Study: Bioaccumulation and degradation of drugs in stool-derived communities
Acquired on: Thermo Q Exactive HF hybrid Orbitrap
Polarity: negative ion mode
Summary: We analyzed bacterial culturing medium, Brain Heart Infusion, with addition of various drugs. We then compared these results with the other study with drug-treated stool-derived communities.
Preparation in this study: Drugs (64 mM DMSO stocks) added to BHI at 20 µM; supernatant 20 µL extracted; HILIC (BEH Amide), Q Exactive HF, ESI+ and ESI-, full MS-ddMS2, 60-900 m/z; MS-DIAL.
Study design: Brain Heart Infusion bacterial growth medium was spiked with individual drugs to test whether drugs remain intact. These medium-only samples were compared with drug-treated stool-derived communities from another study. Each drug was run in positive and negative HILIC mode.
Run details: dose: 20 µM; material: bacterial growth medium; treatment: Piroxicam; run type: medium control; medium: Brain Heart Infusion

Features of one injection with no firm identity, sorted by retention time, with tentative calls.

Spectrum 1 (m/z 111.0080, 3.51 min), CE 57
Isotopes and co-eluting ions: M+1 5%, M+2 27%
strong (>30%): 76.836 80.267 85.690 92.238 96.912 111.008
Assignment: Tentative composition C5H3O3-. A better scan would help confirm this. Some main peaks are unassigned, so the spectrum may be mixed.

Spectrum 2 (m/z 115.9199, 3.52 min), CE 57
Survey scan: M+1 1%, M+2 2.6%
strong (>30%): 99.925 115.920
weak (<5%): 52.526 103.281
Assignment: Reads as inorganic or metal-containing ion. A better scan would help confirm this. (p = 0.78)

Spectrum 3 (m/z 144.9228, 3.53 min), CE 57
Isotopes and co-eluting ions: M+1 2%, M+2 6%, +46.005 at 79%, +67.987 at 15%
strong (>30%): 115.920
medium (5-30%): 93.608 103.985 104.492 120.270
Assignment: Probably not a sample metabolite as such: iron adduct ion, FeC2HO4-. A better scan would help confirm this. (p = 0.91)

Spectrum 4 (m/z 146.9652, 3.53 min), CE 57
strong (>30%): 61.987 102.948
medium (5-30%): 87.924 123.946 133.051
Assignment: Reads as inorganic or metal-containing ion. (p = 0.65) The spectrum may be mixed.

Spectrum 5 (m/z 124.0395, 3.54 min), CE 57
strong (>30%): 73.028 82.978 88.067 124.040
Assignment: Tentative composition C6H6NO2-. Some main peaks are unassigned, so the spectrum may be mixed.

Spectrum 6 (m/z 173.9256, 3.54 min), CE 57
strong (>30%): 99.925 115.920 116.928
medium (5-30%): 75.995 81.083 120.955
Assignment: Reads as metal adduct ion. (p = 0.86)

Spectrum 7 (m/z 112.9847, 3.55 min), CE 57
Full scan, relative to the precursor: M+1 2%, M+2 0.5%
strong (>30%): 68.995 [CF3- (CO2 lost)]
Assignment: [M-H]- of C2HF3O2; best candidate, uncertain: Trifluoroacetic acid, O=C(O)C(F)(F)F. A better scan would help confirm this. (p = 0.55).
Possible structures for C2HF3O2 [M-H]- (probability): Trifluoroacetic acid, O=C(O)C(F)(F)F: 0.55 | not listed: 0.45

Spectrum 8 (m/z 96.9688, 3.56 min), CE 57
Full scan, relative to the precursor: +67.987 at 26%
strong (>30%): 78.958 [CClO2- (H2O lost)]
medium (5-30%): 96.969 [precursor]
Assignment: Tentative composition CH2ClO3-. A better scan would help confirm this. (p = 0.79)

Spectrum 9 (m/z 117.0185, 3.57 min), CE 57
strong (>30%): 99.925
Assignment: Ion formula C4H5O4-; adduct and structure open. The spectrum may be mixed.

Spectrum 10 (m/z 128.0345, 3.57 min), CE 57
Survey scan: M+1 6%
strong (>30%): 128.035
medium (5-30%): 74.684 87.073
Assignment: Ion formula C5H6NO3-; adduct and structure open. A better scan would help confirm this.

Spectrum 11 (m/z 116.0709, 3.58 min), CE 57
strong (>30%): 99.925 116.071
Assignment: Tentative composition C5H10NO2-. A better scan would help confirm this. The spectrum may be mixed.

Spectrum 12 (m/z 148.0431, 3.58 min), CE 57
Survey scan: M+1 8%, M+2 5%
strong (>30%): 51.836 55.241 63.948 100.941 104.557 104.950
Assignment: Tentative composition C5H10NO2S-. Some main peaks are unassigned, so the spectrum may be mixed.

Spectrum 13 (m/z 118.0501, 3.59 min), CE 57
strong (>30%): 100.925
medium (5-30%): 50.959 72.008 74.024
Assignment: Ion formula C4H8NO3-; adduct and structure open. A better scan would help confirm this. The spectrum may be mixed.

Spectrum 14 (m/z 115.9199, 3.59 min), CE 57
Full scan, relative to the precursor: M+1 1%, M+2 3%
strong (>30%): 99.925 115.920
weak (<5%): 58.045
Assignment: Reads as inorganic or metal-containing ion. A better scan would help confirm this. (p = 0.78)

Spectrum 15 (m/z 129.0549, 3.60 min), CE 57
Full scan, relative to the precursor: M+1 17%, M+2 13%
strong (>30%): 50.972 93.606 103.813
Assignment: Tentative composition C6H9O3-. A better scan would help confirm this. Some main peaks are unassigned, so the spectrum may be mixed.

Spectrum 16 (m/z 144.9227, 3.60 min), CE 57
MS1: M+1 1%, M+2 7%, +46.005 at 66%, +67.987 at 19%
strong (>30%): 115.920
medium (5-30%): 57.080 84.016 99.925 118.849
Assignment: Reads as inorganic or metal-containing ion. (p = 0.65)

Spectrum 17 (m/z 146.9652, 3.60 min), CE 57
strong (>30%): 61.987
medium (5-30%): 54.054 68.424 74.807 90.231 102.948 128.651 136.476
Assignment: Reads as inorganic or metal-containing ion. A better scan would help confirm this. (p = 0.78) The spectrum may be mixed.

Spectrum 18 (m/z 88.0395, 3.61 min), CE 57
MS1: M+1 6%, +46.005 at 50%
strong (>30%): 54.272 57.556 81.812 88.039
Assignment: Tentative composition C3H6NO2-. May be an in-source fragment. Some main peaks are unassigned, so the spectrum may be mixed.

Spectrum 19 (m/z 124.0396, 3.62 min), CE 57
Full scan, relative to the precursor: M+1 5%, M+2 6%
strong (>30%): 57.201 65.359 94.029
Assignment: Ion formula C6H6NO2-; adduct and structure open. A better scan would help confirm this. Some main peaks are unassigned, so the spectrum may be mixed.
